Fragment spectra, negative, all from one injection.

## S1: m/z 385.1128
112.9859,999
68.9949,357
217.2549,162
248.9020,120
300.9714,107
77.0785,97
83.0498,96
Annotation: Ion formula probably C15H20F3O8-. This ion alone may not settle the call. The spectrum may be mixed. Eluted at 13.9 min. Energy setting: 28.
Annotated peaks: 112.9859 C2F3O2-; 83.0498 C5H7O-; 68.9949 CF3-

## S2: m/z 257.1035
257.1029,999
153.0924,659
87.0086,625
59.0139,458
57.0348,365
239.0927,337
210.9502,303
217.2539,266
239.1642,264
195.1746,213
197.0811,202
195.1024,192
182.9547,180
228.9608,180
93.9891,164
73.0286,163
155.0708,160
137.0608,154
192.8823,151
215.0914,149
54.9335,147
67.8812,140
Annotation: The ion is C12H17O6-. This scan alone may not settle the call. The spectrum may be mixed. Eluted at 14.1 min. Energy setting: 28.
Annotated peaks: 257.1029 precursor; 239.0927 C12H15O5- (H2O lost); 195.1024 C11H15O3- (CH2O3 lost); 155.0708 C8H11O3-; 153.0924 C9H13O2-; 137.0608 C8H9O2-; 87.0086 C3H3O3-; 59.0139 C2H3O2-; 57.0348 C3H5O-

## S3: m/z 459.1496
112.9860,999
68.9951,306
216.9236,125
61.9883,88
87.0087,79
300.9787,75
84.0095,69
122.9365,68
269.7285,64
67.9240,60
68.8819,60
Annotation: Ion formula probably C18H26F3O10-. This ion alone may not settle the call. The spectrum may be mixed. Eluted at 14.1 min. Energy setting: 28.
Annotated peaks: 112.9860 C2F3O2-; 87.0087 C3H3O3-; 68.9951 CF3-

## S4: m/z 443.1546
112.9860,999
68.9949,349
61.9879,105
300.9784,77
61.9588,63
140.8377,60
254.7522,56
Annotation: Ion formula probably C18H28NaO11-. This ion alone may not settle the call. The spectrum may be mixed. Eluted at 14.5 min. Energy setting: 28.
Annotated peaks: 112.9860 C2H2NaO4-

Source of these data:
Species: Mus musculus
Mass spectrometer: Thermo Q Exactive HF hybrid Orbitrap
Study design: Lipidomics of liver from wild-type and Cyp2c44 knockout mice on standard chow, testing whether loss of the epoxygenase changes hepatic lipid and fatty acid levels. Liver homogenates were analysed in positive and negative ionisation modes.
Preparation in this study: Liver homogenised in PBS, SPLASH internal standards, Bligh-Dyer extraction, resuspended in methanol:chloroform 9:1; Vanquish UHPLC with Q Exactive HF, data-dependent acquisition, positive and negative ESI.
Medium: standard chow diet
Material: liver
Data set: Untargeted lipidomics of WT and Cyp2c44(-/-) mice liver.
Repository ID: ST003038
